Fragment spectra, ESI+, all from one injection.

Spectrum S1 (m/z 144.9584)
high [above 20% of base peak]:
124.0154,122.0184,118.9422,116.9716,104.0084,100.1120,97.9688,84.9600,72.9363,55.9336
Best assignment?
Not annotated. Observed at 834 s.

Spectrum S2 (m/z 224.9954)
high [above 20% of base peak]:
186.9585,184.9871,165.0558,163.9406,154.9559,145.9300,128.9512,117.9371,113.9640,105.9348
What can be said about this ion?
No annotation. Observed at 831 s.

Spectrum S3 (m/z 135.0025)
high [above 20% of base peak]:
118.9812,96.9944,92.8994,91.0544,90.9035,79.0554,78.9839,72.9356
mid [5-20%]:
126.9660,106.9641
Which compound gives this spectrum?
No annotation. Observed at 843 s.

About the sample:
Organism or sample type: Pseudomonas psychrophila
Strain: JB418
Extract: acetonitrile
Method: Bruker Impact II qTOF, 100% methanol
Medium: 10% cheese curd agar
Title: 20200311 Pseudomonas psychrophila sp JB418 MS2
Keywords: Pseudomonas psychrophila
